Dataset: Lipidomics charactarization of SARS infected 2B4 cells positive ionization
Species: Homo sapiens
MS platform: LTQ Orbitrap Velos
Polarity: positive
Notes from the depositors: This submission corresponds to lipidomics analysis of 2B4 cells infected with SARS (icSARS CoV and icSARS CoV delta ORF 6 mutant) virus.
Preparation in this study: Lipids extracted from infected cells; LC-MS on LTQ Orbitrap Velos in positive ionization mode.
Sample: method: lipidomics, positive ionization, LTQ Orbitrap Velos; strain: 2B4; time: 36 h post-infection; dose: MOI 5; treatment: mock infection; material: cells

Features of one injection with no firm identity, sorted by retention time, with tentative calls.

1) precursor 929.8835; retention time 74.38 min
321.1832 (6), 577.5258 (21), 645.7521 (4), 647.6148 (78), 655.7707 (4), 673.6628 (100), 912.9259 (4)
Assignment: Tentative composition C61H117O5+. A better scan would help confirm this. Some main peaks are unassigned, so the spectrum may be mixed.

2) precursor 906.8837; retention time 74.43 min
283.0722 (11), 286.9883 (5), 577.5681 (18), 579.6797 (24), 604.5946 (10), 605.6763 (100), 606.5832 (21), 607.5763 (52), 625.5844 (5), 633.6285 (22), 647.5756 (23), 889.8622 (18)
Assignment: Tentative composition C58H116NO5+. A better scan would help confirm this.

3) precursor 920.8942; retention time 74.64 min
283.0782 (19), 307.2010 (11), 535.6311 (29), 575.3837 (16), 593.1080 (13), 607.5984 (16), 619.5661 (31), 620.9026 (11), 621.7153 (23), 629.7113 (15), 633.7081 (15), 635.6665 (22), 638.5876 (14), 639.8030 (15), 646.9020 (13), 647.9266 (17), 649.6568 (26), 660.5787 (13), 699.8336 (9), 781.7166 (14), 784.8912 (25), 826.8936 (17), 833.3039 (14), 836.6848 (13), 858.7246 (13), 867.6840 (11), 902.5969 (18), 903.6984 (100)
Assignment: Tentative composition C59H118NO5+. A better scan would help confirm this.

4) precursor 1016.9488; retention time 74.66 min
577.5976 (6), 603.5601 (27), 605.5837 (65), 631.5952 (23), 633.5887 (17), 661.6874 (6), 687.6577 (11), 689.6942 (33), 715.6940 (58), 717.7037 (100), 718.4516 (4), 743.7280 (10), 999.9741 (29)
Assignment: Tentative composition C65H126NO6+.
Peak assignments: m/z 605.5837 C40H77O3+ | m/z 631.5952 C42H79O3+ | m/z 687.6577 C46H87O3+ | m/z 715.6940 C48H91O3+ | m/z 717.7037 C48H93O3+ | m/z 743.7280 C50H95O3+

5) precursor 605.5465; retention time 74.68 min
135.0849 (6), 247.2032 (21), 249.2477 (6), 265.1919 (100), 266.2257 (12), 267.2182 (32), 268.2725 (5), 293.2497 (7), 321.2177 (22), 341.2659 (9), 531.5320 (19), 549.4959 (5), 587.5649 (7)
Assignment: Tentative composition C39H73O4+.

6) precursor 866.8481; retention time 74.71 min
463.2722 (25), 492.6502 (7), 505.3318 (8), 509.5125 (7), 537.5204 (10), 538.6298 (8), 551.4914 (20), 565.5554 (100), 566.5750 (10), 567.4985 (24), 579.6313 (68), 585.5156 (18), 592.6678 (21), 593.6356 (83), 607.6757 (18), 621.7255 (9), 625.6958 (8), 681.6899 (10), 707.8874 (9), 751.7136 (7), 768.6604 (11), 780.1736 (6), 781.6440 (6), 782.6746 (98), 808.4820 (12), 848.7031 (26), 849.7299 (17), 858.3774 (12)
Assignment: Tentative composition C55H112NO5+.

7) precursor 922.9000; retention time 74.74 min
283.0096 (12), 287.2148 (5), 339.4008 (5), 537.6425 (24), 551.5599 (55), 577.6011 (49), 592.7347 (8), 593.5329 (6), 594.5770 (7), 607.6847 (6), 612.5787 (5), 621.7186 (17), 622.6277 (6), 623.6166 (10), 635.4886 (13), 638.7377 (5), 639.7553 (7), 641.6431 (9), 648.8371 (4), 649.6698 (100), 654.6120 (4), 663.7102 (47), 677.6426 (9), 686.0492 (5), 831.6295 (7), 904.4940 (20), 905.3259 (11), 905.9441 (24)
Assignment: Tentative composition C59H118NO5+. What was isolated is the M+2 isotope of that ion.

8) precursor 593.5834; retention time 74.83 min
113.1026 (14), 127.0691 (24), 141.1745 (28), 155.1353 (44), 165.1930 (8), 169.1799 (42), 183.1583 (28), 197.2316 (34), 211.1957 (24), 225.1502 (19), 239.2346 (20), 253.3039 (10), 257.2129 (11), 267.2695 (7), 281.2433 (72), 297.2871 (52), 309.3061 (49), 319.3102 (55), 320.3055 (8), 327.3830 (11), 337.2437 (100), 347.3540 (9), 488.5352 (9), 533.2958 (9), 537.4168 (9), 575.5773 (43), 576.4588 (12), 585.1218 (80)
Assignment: Tentative composition C39H77O3+. A better scan would help confirm this. Some main peaks are unassigned, so the spectrum may be mixed.

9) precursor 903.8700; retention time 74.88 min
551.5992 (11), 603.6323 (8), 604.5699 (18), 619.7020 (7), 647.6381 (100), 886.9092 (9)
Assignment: Tentative composition C59H115O5+.

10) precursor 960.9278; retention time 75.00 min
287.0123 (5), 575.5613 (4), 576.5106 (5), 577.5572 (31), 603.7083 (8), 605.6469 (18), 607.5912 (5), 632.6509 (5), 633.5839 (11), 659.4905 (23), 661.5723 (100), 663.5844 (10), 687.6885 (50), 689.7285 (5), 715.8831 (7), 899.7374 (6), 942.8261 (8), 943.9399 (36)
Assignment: Tentative composition C62H122NO5+. A better scan would help confirm this. Some main peaks are unassigned, so the spectrum may be mixed.

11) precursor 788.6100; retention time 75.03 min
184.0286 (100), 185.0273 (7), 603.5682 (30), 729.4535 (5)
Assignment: Tentative composition C44H87NO8P+. A better scan would help confirm this.
Peak assignments: m/z 603.5682 C40H75O3+

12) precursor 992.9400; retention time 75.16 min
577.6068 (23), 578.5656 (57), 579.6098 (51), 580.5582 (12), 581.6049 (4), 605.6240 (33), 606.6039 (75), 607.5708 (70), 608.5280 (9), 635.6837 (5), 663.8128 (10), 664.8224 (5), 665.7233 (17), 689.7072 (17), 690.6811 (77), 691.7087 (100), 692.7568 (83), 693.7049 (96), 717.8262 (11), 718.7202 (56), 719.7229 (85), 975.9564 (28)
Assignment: Tentative composition C63H124NO6+. What was isolated is the M+2 isotope of that ion.

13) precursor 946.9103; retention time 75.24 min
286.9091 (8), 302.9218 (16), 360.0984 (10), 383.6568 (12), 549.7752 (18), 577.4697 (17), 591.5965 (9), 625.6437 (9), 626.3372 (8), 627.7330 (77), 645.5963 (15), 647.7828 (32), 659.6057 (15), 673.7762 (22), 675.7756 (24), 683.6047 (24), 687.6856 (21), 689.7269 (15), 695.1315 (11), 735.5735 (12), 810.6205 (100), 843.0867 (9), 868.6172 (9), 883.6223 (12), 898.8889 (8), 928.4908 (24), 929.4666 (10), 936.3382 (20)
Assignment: Tentative composition C61H120NO5+.

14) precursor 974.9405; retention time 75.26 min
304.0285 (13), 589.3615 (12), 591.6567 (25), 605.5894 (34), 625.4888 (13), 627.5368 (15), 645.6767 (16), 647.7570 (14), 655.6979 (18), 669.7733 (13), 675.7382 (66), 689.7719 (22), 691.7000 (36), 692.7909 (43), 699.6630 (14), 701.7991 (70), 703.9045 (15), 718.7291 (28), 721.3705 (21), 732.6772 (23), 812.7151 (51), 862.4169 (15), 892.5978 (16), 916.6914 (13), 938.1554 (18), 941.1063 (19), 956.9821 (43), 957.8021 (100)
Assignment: Tentative composition C63H124NO5+.

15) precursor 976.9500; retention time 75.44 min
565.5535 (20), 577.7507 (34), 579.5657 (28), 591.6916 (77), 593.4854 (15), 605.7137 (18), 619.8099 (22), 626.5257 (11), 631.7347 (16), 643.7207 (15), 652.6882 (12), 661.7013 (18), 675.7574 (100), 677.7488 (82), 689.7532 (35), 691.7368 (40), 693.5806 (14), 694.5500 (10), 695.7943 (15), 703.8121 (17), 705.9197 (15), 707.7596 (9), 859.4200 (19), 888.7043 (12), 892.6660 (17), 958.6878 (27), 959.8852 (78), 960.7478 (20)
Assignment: Tentative composition C63H124NO5+. What was isolated is the M+2 isotope of that ion.
